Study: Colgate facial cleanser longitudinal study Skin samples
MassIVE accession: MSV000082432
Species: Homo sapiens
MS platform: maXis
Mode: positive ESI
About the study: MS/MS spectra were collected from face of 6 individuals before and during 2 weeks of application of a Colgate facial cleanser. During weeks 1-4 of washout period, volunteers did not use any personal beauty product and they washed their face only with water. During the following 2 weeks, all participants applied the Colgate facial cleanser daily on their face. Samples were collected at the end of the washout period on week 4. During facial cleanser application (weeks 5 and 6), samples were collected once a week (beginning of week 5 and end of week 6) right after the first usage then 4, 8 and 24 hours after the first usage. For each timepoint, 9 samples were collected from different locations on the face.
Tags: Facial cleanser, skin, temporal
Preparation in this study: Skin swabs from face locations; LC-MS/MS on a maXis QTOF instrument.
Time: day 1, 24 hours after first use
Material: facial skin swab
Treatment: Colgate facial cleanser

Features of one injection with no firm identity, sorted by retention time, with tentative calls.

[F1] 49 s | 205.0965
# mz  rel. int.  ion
91.057  5
146.060  14  C9H8NO+ (loss of C2H5NO)
159.118  4
188.071  100  C11H10NO2+ (loss of NH3)
189.064  6  C10H9N2O2+ (loss of CH4)
205.099  20  C11H13N2O2+ (precursor)
Interpretation: Likely Tryptophan, NC(Cc1c[nH]c2ccccc12)C(=O)O (C11H12N2O2, [M+H]+). Likely class: Indoles and derivatives. Confidence 0.72.
Chance of each structure for C11H12N2O2 [M+H]+: Tryptophan, NC(Cc1c[nH]c2ccccc12)C(=O)O, p=0.72; 2-(1H-indol-3-ylmethylamino)acetic acid, O=C(O)CNCc1c[nH]c2ccccc12, p=0.05; something else, p=0.23

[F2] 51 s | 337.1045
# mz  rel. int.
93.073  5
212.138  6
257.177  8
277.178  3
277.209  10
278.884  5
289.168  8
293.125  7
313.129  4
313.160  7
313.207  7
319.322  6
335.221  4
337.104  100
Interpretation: Best ion formula, uncertain: C18H18NaO5+. This ion alone may not settle the call.

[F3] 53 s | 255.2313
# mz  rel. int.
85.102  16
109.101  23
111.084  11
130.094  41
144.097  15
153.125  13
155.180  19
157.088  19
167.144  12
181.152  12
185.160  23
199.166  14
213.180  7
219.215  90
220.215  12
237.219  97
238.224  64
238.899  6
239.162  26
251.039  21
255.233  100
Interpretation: C16H31O2+; most likely C16H30O2 as [M+H]+. No structure assigned. Some main peaks are unassigned, so the spectrum may be mixed.

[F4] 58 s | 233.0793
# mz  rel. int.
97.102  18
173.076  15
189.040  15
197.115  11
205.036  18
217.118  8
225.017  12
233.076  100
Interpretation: Best ion formula, uncertain: C11H14NaO4+. A better scan would help confirm this.

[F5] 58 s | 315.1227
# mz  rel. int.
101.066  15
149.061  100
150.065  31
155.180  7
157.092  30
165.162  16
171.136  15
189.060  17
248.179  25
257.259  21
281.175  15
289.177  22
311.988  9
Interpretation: The ion is C18H19O5+. A better scan would help confirm this. Some main peaks are unassigned, so the spectrum may be mixed.

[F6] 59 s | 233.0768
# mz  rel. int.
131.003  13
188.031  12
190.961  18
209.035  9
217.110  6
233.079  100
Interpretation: Best ion formula, uncertain: C11H14NaO4+. A better scan would help confirm this.

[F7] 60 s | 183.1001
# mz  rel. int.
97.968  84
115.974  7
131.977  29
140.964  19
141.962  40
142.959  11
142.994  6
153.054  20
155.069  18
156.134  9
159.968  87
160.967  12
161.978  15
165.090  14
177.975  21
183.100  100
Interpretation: Likely inorganic or metal-containing ion. Confidence 0.80.

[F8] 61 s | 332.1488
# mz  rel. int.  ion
85.102  19  C6H13+
149.060  100  C9H9O2+
150.062  11
153.131  26
203.058  11
203.142  11  C14H19O+
207.103  14  C12H15O3+
208.134  6  C12H18NO2+
229.055  7
303.167  12
316.126  13
330.133  17
Interpretation: C18H22NO5+; most likely C18H21NO5 as [M+H]+. No structure assigned. Confidence 0.72.

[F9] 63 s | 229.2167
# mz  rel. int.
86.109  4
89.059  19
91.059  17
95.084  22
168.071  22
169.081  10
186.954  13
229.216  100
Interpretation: Best ion formula, uncertain: C14H29O2+. A better scan would help confirm this.

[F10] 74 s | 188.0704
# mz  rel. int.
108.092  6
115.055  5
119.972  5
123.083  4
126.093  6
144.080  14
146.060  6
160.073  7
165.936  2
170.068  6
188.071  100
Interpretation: The ion is C11H10NO2+.

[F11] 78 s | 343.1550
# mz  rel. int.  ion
113.137  17
163.074  100  C10H11O2+
242.041  18
313.209  20
Interpretation: Tentatively Di(propylene glycol) dibenzoate, CC(COCC(C)OC(=O)c1ccccc1)OC(=O)c1ccccc1 (C20H22O5, [M+H]+). Likely class: Benzene and substituted derivatives. A better scan would help confirm this. Confidence 0.57.
Chance of each structure for C20H22O5 [M+H]+: Di(propylene glycol) dibenzoate, CC(COCC(C)OC(=O)c1ccccc1)OC(=O)c1ccccc1, p=0.57; 2-(2-benzoyloxypropoxy)propyl benzoate, CC(COC(=O)c1ccccc1)OCC(C)OC(=O)c1ccccc1, p=0.10; 3-(3-benzoyloxypropoxy)propyl benzoate, O=C(OCCCOCCCOC(=O)c1ccccc1)c1ccccc1, p=0.09; 2-(1-benzoyloxypropan-2-yloxy)propyl benzoate, CC(COC(=O)c1ccccc1)OC(C)COC(=O)c1ccccc1, p=0.08; something else, p=0.16

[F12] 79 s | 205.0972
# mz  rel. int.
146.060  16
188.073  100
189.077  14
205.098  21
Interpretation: The ion is C11H13N2O2+. A better scan would help confirm this.

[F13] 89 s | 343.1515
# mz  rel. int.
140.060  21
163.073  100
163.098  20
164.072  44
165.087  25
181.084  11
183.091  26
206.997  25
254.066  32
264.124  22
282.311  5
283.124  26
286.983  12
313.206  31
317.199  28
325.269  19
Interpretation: Best ion formula, uncertain: C20H23O5+. A better scan would help confirm this. Some main peaks are unassigned, so the spectrum may be mixed.

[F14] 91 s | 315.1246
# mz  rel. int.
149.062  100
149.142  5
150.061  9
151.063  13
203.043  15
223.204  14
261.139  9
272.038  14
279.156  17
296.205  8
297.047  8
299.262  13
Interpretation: Best ion formula, uncertain: C18H19O5+. A better scan would help confirm this. Some main peaks are unassigned, so the spectrum may be mixed.

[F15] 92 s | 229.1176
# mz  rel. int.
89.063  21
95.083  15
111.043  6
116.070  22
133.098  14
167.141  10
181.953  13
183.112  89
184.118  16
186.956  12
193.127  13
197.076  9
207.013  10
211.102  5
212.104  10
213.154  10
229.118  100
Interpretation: Best ion formula, uncertain: C10H17N2O4+.

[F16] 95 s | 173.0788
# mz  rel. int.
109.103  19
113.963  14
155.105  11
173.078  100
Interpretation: Best ion formula, uncertain: C6H14NaO4+. A better scan would help confirm this.

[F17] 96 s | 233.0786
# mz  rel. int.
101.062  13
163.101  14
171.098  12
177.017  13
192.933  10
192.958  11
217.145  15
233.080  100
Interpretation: Best ion formula, uncertain: C11H14NaO4+. A better scan would help confirm this.

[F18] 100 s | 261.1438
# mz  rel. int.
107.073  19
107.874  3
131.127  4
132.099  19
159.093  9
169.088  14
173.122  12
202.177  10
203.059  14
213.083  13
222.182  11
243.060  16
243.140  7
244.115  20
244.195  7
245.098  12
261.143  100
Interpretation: The ion is C11H21N2O5+. A better scan would help confirm this.

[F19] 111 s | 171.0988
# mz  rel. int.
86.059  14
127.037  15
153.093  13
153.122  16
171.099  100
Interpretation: Best ion formula, uncertain: C7H16NaO3+. A better scan would help confirm this.

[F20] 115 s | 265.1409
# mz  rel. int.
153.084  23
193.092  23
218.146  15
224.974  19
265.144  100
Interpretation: Best ion formula, uncertain: C15H21O4+. A better scan would help confirm this.

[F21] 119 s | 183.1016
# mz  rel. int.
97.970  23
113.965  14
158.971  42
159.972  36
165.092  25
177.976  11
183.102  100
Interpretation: Best ion formula, uncertain: C10H15O3+. A better scan would help confirm this.

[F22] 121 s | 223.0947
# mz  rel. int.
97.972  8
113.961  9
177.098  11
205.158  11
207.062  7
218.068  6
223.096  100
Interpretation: Best ion formula, uncertain: C12H15O4+. A better scan would help confirm this.
